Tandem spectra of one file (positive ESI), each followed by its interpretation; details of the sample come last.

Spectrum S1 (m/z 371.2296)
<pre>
70.0655:100 [C4H8N+],
86.0965:64 [C5H12N+],
72.0812:45 [C4H10N+],
129.1022:45,
84.0809:42 [C5H10N+],
110.0714:30 [C5H8N3+],
215.1393:23 [C10H19N2O3+],
229.1541:21 [C11H21N2O3+],
84.0445:20 [C4H6NO+],
156.0765:19 [C6H10N3O2+],
155.0818:16 [C7H11N2O2+],
74.0603:14 [C3H8NO+],
127.0869:13 [C6H11N2O+],
102.0550:13 [C4H8NO2+]
</pre>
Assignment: C17H31N4O5+; most likely C17H30N4O5 as [M+H]+. No structure assigned. This scan alone may not settle the call. Observed at 1.5 min.

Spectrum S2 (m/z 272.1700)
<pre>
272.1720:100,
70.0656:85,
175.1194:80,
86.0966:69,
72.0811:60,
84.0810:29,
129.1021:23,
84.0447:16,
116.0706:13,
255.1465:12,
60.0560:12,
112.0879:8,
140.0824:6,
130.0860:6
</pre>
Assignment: Small ions: 86.0966 C5H12N+, 84.0810 C5H10N+, 84.0447 C4H6NO+, 72.0811 C4H10N+, 70.0656 C4H8N+. Commonly read as 86.0966 (leucine or isoleucine immonium), 84.0810 (lysine or pipecolate immonium), 84.0447 (glutamate or glutamine fragment), though other structures fit. Formula: undetermined. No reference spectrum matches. Observed at 1.4 min.

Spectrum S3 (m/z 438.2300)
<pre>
70.0655:100 [C4H8N+],
86.0966:84 [C5H12N+],
438.2323:67 [C18H33N5NaO6+ (precursor)],
72.0811:60 [C4H10N+],
110.0713:48 [C5H8N3+],
120.0806:46 [C8H10N+],
84.0811:45 [C5H10N+],
129.1021:44,
84.0446:30 [C4H6NO+],
136.0761:20 [C8H10NO+],
102.0551:19 [C4H8NO2+],
166.0872:17 [C9H12NO2+],
156.0770:10 [C6H10N3O2+],
60.0448:10 [C2H6NO+]
</pre>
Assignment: C18H33N5NaO6+; most likely C18H33N5O6 as [M+Na]+. No structure assigned. Observed at 1.3 min.

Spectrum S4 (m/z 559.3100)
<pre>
70.0655:100 [C4H8N+],
86.0965:88 [C5H12N+],
84.0809:37 [C5H10N+],
147.0765:25 [C5H11N2O3+],
129.1023:21,
110.0715:13 [C5H8N3+],
72.0811:11 [C4H10N+],
310.1759:10 [C15H24N3O4+],
84.0446:10 [C4H6NO+],
199.1804:9 [C11H23N2O+],
304.1503:8 [C12H22N3O6+],
136.0769:8,
130.0499:7 [C5H8NO3+],
213.0877:7
</pre>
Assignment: Ion formula probably C24H43N6O9+. Observed at 1.5 min.

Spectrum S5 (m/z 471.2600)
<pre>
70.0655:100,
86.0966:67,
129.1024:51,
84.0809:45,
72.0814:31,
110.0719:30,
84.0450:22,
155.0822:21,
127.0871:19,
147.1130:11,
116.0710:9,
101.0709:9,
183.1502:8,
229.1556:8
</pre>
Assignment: Small ions: 147.1130 C6H15N2O2+, 127.0871 C6H11N2O+, 116.0710 C5H10NO2+, 101.0709 C4H9N2O+, 86.0966 C5H12N+, 84.0809 C5H10N+, 84.0450 C4H6NO+, 72.0814 C4H10N+, 70.0655 C4H8N+. Commonly read as 86.0966 (leucine or isoleucine immonium), 84.0809 (lysine or pipecolate immonium), 84.0450 (glutamate or glutamine fragment), though other structures fit. Ranked ion formulas (unconfirmed): C25H35N4O5+ (score 0.13, explains 100%). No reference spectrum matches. Observed at 1.3 min.

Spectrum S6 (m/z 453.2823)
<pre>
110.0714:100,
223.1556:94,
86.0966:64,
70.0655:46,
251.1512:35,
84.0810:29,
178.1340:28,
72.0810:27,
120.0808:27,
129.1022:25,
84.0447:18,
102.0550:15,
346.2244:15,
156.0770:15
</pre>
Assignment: Small ions: 156.0770 C6H10N3O2+, 120.0808 C8H10N+, 110.0714 C5H8N3+, 102.0550 C4H8NO2+, 86.0966 C5H12N+, 84.0810 C5H10N+, 84.0447 C4H6NO+, 72.0810 C4H10N+, 70.0655 C4H8N+. Commonly read as 120.0808 (phenylalanine immonium), 110.0714 (histidine immonium), 86.0966 (leucine or isoleucine immonium), though other structures fit. Ranked ion formulas (unconfirmed): C21H37N6O5+ (score 0.16, explains 98%). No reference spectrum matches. Observed at 1.6 min.

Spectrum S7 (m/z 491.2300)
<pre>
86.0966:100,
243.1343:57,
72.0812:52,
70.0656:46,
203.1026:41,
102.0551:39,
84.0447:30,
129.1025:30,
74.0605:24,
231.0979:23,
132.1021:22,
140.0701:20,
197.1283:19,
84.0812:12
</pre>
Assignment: Small ions: 132.1021 C6H14NO2+, 102.0551 C4H8NO2+, 86.0966 C5H12N+, 84.0812 C5H10N+, 84.0447 C4H6NO+, 74.0605 C3H8NO+, 72.0812 C4H10N+, 70.0656 C4H8N+. Commonly read as 86.0966 (leucine or isoleucine immonium), 84.0447 (glutamate or glutamine fragment), 70.0656 (proline immonium), though other structures fit. Formula: undetermined. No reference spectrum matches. Observed at 1.5 min.

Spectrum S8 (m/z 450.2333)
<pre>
72.0811:100 [C4H10N+],
70.0655:97 [C4H8N+],
86.0965:73 [C5H12N+],
120.0807:50 [C8H10N+],
110.0715:45 [C5H8N3+],
143.1184:44 [C7H15N2O+],
450.2329:33 [C19H33N5NaO6+ (precursor)],
261.0907:26,
84.0810:15 [C5H10N+],
84.0446:14 [C4H6NO+],
171.1127:12 [C8H15N2O2+],
233.1655:12 [C14H21N2O+],
150.0587:11,
204.0988:11
</pre>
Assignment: Ion formula probably C19H33N5NaO6+. Another ion of the same compound would help confirm this. Observed at 1.5 min.

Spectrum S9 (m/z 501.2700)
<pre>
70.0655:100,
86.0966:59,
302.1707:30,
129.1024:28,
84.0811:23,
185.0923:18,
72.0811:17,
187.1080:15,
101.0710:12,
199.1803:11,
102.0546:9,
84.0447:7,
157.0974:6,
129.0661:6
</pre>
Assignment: Small ions: 157.0974 C7H13N2O2+, 129.0661 C5H9N2O2+, 102.0546 C4H8NO2+, 101.0710 C4H9N2O+, 86.0966 C5H12N+, 84.0811 C5H10N+, 84.0447 C4H6NO+, 72.0811 C4H10N+, 70.0655 C4H8N+. Commonly read as 86.0966 (leucine or isoleucine immonium), 84.0811 (lysine or pipecolate immonium), 70.0655 (proline immonium), though other structures fit. Formula: undetermined. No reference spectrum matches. Observed at 1.4 min.

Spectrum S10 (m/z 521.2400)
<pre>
104.0529:100 [C4H10NS+],
143.1182:50 [C7H15N2O+],
86.0966:46 [C5H12N+],
203.0659:27 [C7H11N2O5+],
56.0499:24 [C3H6N+],
246.0904:21 [C9H16N3O3S+],
70.0654:20 [C4H8N+],
220.0934:19 [C7H14N3O5+],
202.0824:19 [C7H12N3O4+],
351.1339:18 [C12H23N4O6S+],
171.1133:16 [C8H15N2O2+],
129.1021:13,
87.0555:12 [C3H7N2O+],
334.1064:7 [C12H20N3O6S+]
</pre>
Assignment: C20H37N6O8S+; most likely C20H36N6O8S as [M+H]+. No structure assigned. Observed at 1.6 min.

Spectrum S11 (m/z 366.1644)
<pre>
120.0810:100 [C8H10N+],
86.0966:77 [C5H12N+],
70.0655:33 [C4H8N+],
136.0760:33 [C8H10NO+],
84.0809:32 [C5H10N+],
72.0811:31 [C4H10N+],
84.0446:26 [C4H6NO+],
249.1233:25 [C13H17N2O3+],
129.1024:23,
110.0715:19 [C5H8N3+],
156.0767:16 [C6H10N3O2+],
102.0549:14 [C4H8NO2+],
201.0872:13 [C8H13N2O4+],
249.1602:11 [C14H21N2O2+]
</pre>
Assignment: C17H24N3O6+; most likely C17H23N3O6 as [M+H]+. No structure assigned. Observed at 1.3 min.

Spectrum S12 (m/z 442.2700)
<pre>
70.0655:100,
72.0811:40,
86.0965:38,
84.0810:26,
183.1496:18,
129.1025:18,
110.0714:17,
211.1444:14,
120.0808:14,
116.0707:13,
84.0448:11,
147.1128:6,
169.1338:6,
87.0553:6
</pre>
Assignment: Ranked ion formulas (unconfirmed): C25H36N3O4+ (score 0.63, explains 97%). The first would be C25H35N3O4 as [M+H]+. Assuming C25H36N3O4+: main product ions: 211.1444 C11H19N2O2+, 183.1496 C10H19N2O+, 169.1338 C9H17N2O+, 147.1128 C6H15N2O2+, 120.0808 C8H10N+, 116.0707 C5H10NO2+, 110.0714 C5H8N3+, 87.0553 C3H7N2O+, 86.0965 C5H12N+, 84.0810 C5H10N+, 84.0448 C4H6NO+, 72.0811 C4H10N+, 70.0655 C4H8N+. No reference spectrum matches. Observed at 1.6 min.

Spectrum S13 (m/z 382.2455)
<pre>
110.0714:100 [C5H8N3+],
72.0811:54 [C4H10N+],
223.1558:46 [C11H19N4O+],
70.0655:41 [C4H8N+],
86.0966:39 [C5H12N+],
251.1504:35 [C12H19N4O2+],
84.0810:20 [C5H10N+],
178.1344:19 [C10H16N3+],
156.0773:17 [C6H10N3O2+],
84.0443:15 [C4H6NO+],
120.0809:13 [C8H10N+],
382.2468:13 [C18H32N5O4+ (precursor)],
129.1024:12,
74.0605:11 [C3H8NO+]
</pre>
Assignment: Tentatively CCC(C)C(NC(=O)C(Cc1cnc[nH]1)NC(=O)C(N)CC(C)C)C(=O)O or a related isomer (C18H31N5O4, [M+H]+). Observed at 1.6 min.

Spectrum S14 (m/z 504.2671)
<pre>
86.0967:100 [C5H12N+],
129.1023:45,
70.0655:45 [C4H8N+],
84.0811:31 [C5H10N+],
72.0812:26 [C4H10N+],
102.0551:23 [C4H8NO2+],
84.0446:23 [C4H6NO+],
187.0718:21 [C7H11N2O4+],
199.1809:19 [C11H23N2O+],
244.0938:17 [C9H14N3O5+],
259.0925:14 [C10H15N2O6+],
101.0712:14 [C4H9N2O+],
110.0714:9 [C5H8N3+],
143.1186:8 [C7H15N2O+]
</pre>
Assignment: Ion formula probably C21H38N5O9+. Another ion of the same compound would help confirm this. Observed at 1.3 min.

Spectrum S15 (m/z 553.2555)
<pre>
110.0714:100 [C5H8N3+],
70.0655:53 [C4H8N+],
120.0809:42 [C8H10N+],
86.0966:42 [C5H12N+],
72.0811:37 [C4H10N+],
131.0818:37 [C5H11N2O2+],
155.0926:34 [C6H11N4O+],
159.0765:19 [C6H11N2O3+],
266.1257:15 [C11H16N5O3+],
166.0867:14,
129.1022:11,
249.1000:11,
102.0552:11 [C4H8NO2+],
285.1559:11 [C12H21N4O4+]
</pre>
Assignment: C23H37N8O6S+; most likely C23H38N8O7S as [M+H-H2O]+. No structure assigned. This scan alone may not settle the call. Observed at 1.6 min.
Possible structures for C23H38N8O7S [M+H-H2O]+ (probability): CSCCC(NC(=O)C(Cc1cnc[nH]1)NC(=O)C(CCC(N)=O)NC(=O)CNC(=O)C(N)C(C)C)C(=O)O (in silico): 0.06; CSCCC(NC(=O)C(NC(=O)CNC(=O)C(CCC(N)=O)NC(=O)C(N)Cc1cnc[nH]1)C(C)C)C(=O)O: 0.05; something else: 0.89

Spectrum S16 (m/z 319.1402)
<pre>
188.0709:100 [C11H10NO2+],
130.0654:43 [C9H8N+],
70.0655:28 [C4H8N+],
285.0870:27,
302.1134:27 [C15H16N3O4+],
86.0966:26 [C5H12N+],
243.0769:23 [C13H11N2O3+],
72.0811:21 [C4H10N+],
146.0604:21 [C9H8NO+],
84.0811:19 [C5H10N+],
159.0919:17 [C10H11N2+],
129.1022:12,
260.1033:12 [C13H14N3O3+],
87.0554:11 [C3H7N2O+]
</pre>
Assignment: [M+H]+ of C15H18N4O4; probably Asn-Trp, NC(=O)CC(N)C(=O)NC(Cc1c[nH]c2ccccc12)C(=O)O or a near isomer. Observed at 1.4 min.
Possible structures for C15H18N4O4 [M+H]+ (probability): Asn-Trp, NC(=O)CC(N)C(=O)NC(Cc1c[nH]c2ccccc12)C(=O)O: 0.74; something else: 0.26

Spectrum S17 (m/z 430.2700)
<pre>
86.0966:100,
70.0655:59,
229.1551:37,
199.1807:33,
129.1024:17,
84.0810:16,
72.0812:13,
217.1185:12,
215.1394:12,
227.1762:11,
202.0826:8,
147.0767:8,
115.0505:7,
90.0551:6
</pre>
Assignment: Ranked ion formulas (unconfirmed): C24H36N3O4+ (score 0.58, explains 100%). The first would be C24H35N3O4 as [M+H]+. Assuming C24H36N3O4+: fragments: 229.1551 C11H21N2O3+, 227.1762 C12H23N2O2+, 217.1185 C9H17N2O4+, 215.1394 C10H19N2O3+, 202.0826 C7H12N3O4+, 199.1807 C11H23N2O+, 147.0767 C5H11N2O3+, 115.0505 C4H7N2O2+, 90.0551 C3H8NO2+, 86.0966 C5H12N+, 84.0810 C5H10N+, 72.0812 C4H10N+, 70.0655 C4H8N+. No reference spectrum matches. Observed at 1.4 min.

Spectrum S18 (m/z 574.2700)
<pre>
70.0655:100 [C4H8N+],
217.1184:67 [C9H17N2O4+],
201.1230:40 [C9H17N2O3+],
86.0966:38 [C5H12N+],
72.0815:27 [C4H10N+],
129.1027:24,
102.0549:13 [C4H8NO2+],
84.0812:12 [C5H10N+],
84.0451:11 [C4H6NO+],
136.0762:10 [C8H10NO+],
282.8416:6,
316.1511:6 [C13H22N3O6+],
130.0504:6 [C5H8NO3+],
453.6818:6
</pre>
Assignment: C24H40N5O11+; most likely C24H39N5O11 as [M+H]+. No structure assigned. Observed at 1.4 min.

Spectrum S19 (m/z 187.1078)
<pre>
70.0655:100 [C4H8N+],
146.0603:54,
187.1082:18 [C8H15N2O3+ (precursor)],
118.0654:14,
72.0812:12 [C4H10N+],
144.0812:9,
170.0603:7,
86.0966:7 [C5H12N+],
84.0447:6 [C4H6NO+],
101.0711:4 [C4H9N2O+],
141.0661:4,
102.0550:3,
88.0217:3,
159.1131:2
</pre>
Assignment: Tentatively H-pro-ala-oh, CC(NC(=O)C1CCCN1)C(=O)O or a related isomer (C8H14N2O3, [M+H]+). Likely class: Carboxylic acids and derivatives. Observed at 1.4 min.
Possible structures for C8H14N2O3 [M+H]+ (probability): H-pro-ala-oh, CC(NC(=O)C1CCCN1)C(=O)O: 0.62; something else: 0.38

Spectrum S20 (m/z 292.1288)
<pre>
188.0708:100 [C11H10NO2+],
205.0977:40 [C11H13N2O2+],
86.0966:26 [C5H12N+],
129.1024:25,
60.0449:19 [C2H6NO+],
70.0655:19 [C4H8N+],
84.0809:16 [C5H10N+],
115.0504:14 [C4H7N2O2+],
72.0812:13 [C4H10N+],
246.1238:12 [C13H16N3O2+],
84.0446:12 [C4H6NO+],
146.0599:11 [C9H8NO+],
132.0812:11 [C9H10N+],
130.0654:11 [C9H8N+]
</pre>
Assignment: [M+H]+ of C14H17N3O4; probably NC(CO)C(=O)NC(Cc1c[nH]c2ccccc12)C(=O)O or a near isomer. Likely class: Carboxylic acids and derivatives. Observed at 1.4 min.
Possible structures for C14H17N3O4 [M+H]+ (probability): NC(CO)C(=O)NC(Cc1c[nH]c2ccccc12)C(=O)O: 0.73; something else: 0.27

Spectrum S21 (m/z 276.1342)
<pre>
188.0709:100 [C11H10NO2+],
205.0974:45 [C11H13N2O2+],
146.0603:13 [C9H8NO+],
70.0655:11 [C4H8N+],
99.0555:11 [C4H7N2O+],
86.0966:10 [C5H12N+],
120.0814:9 [C8H10N+],
276.1347:7 [C14H18N3O3+ (precursor)],
159.0921:6 [C10H11N2+],
84.0811:6 [C5H10N+],
84.0446:6 [C4H6NO+],
129.1024:6,
130.0653:6 [C9H8N+],
189.0749:5
</pre>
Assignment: [M+H]+ of C14H17N3O3; probably Alanyl-tryptophan, CC(N)C(=O)NC(Cc1c[nH]c2ccccc12)C(=O)O or a near isomer. Observed at 1.5 min.
Possible structures for C14H17N3O3 [M+H]+ (probability): Alanyl-tryptophan, CC(N)C(=O)NC(Cc1c[nH]c2ccccc12)C(=O)O: 0.72; something else: 0.28

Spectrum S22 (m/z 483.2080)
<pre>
159.1129:100 [C7H15N2O2+],
110.0716:62 [C5H8N3+],
70.0655:56 [C4H8N+],
187.1081:36 [C8H15N2O3+],
120.0810:34 [C8H10N+],
297.1079:33 [C13H17N2O6+],
86.0964:32 [C5H12N+],
136.0759:28 [C8H10NO+],
72.0812:26 [C4H10N+],
84.0810:26 [C5H10N+],
182.0810:18 [C9H12NO3+],
102.0551:18 [C4H8NO2+],
251.1021:17 [C12H15N2O4+],
253.0941:10 [C10H13N4O4+]
</pre>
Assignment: C21H31N4O9+; most likely C21H30N4O9 as [M+H]+. No structure assigned. Observed at 1.3 min.

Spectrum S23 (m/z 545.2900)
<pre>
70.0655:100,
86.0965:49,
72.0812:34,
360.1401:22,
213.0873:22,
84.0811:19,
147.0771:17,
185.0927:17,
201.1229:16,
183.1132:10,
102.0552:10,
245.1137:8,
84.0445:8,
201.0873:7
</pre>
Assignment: Small ions: 102.0552 C4H8NO2+, 86.0965 C5H12N+, 84.0811 C5H10N+, 84.0445 C4H6NO+, 72.0812 C4H10N+, 70.0655 C4H8N+. Commonly read as 86.0965 (leucine or isoleucine immonium), 84.0811 (lysine or pipecolate immonium), 70.0655 (proline immonium), though other structures fit. Formula: undetermined. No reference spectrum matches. Observed at 1.6 min.

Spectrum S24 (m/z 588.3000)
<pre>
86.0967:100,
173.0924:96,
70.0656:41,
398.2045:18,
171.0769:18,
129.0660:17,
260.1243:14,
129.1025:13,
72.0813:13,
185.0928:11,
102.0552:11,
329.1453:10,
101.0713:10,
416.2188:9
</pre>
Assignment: Small ions: 173.0924 C7H13N2O3+, 171.0769 C7H11N2O3+, 129.0660 C5H9N2O2+, 102.0552 C4H8NO2+, 101.0713 C4H9N2O+, 86.0967 C5H12N+, 72.0813 C4H10N+, 70.0656 C4H8N+. Commonly read as 86.0967 (leucine or isoleucine immonium), 70.0656 (proline immonium), though other structures fit. Formula: undetermined. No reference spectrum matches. Observed at 1.4 min.

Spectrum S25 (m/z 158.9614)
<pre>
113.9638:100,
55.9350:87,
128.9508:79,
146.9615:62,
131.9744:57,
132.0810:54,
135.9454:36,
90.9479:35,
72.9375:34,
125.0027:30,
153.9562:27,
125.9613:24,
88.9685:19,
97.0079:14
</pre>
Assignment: Reads as inorganic or metal-containing ion. Observed at 1.3 min.

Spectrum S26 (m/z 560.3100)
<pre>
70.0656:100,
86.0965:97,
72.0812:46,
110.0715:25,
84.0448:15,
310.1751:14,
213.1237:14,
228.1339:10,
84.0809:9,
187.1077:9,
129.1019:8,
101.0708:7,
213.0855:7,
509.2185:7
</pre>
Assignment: Small ions: 110.0715 C5H8N3+, 101.0708 C4H9N2O+, 86.0965 C5H12N+, 84.0809 C5H10N+, 84.0448 C4H6NO+, 72.0812 C4H10N+, 70.0656 C4H8N+. Commonly read as 110.0715 (histidine immonium), 86.0965 (leucine or isoleucine immonium), 70.0656 (proline immonium), though other structures fit. Formula: undetermined. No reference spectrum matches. Observed at 1.6 min.

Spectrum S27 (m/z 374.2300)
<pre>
86.0966:100 [C5H12N+],
199.1806:34 [C11H23N2O+],
72.0812:15 [C4H10N+],
129.1022:15,
84.0810:15 [C5H10N+],
227.1756:12 [C12H23N2O2+],
70.0655:10 [C4H8N+],
148.0605:7 [C5H10NO4+],
84.0447:6 [C4H6NO+],
261.1445:4 [C11H21N2O5+],
147.1129:4,
173.1287:4,
130.0501:3,
201.1235:3
</pre>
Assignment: Tentatively Ile-Ile-Glu, CCC(C)C(N)C(=O)NC(C(=O)NC(CCC(=O)O)C(=O)O)C(C)CC or a related isomer (C17H31N3O6, [M+H]+). Observed at 1.7 min.
Possible structures for C17H31N3O6 [M+H]+ (probability): Ile-Ile-Glu, CCC(C)C(N)C(=O)NC(C(=O)NC(CCC(=O)O)C(=O)O)C(C)CC: 0.16; Leu-Leu-Glu, CC(C)CC(N)C(=O)NC(CC(C)C)C(=O)NC(CCC(=O)O)C(=O)O: 0.10; Ile-Leu-Glu, CCC(C)C(N)C(=O)NC(CC(C)C)C(=O)NC(CCC(=O)O)C(=O)O: 0.07; Leu-Ile-Glu, CCC(C)C(NC(=O)C(N)CC(C)C)C(=O)NC(CCC(=O)O)C(=O)O: 0.05; something else: 0.62

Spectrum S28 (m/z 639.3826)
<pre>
70.0656:100 [C4H8N+],
141.1025:54 [C7H13N2O+],
169.0974:53 [C8H13N2O2+],
244.1664:45 [C11H22N3O3+],
129.1027:26,
86.0967:25 [C5H12N+],
639.3814:25 [C29H51N8O8+ (precursor)],
396.2250:22 [C18H30N5O5+],
84.0808:15 [C5H10N+],
183.1493:14 [C10H19N2O+],
211.1450:13 [C11H19N2O2+],
282.1800:13,
264.1708:12 [C14H22N3O2+],
147.1133:11 [C6H15N2O2+]
</pre>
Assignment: Tentatively CC(C)CC(NC(=O)C1CCCN1C(=O)C(C)N)C(=O)NC(CC(N)=O)C(=O)N1CCCC1C(=O)NC(CCCCN)C(=O)O or a related isomer (C29H50N8O8, [M+H]+). Observed at 1.3 min.
Possible structures for C29H50N8O8 [M+H]+ (probability): CC(C)CC(NC(=O)C1CCCN1C(=O)C(C)N)C(=O)NC(CC(N)=O)C(=O)N1CCCC1C(=O)NC(CCCCN)C(=O)O: 0.28; something else: 0.72

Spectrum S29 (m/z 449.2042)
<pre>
72.0811:100 [C4H10N+],
86.0965:77 [C5H12N+],
70.0656:75 [C4H8N+],
143.1182:44 [C7H15N2O+],
261.0905:34 [C10H17N2O4S+],
84.0809:26 [C5H10N+],
110.0716:25 [C5H8N3+],
171.1129:25 [C8H15N2O2+],
84.0447:24 [C4H6NO+],
203.1027:23 [C8H15N2O4+],
156.0773:21 [C6H10N3O2+],
159.0918:21 [C10H11N2+],
129.1024:20,
120.0811:20 [C8H10N+]
</pre>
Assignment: Ion formula probably C18H33N4O7S+. This scan alone may not settle the call. Observed at 1.6 min.

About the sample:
Source: Mus musculus
Instrument: Q Exactive
Study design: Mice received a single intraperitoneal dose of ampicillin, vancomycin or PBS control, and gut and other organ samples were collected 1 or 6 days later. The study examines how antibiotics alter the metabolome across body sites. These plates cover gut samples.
Material: jejunum
Method: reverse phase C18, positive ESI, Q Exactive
Extract: methanol-water (1:1)
Data set: ABX 3D Mouse Plates 1-16
Keywords: 3DMouse
Repository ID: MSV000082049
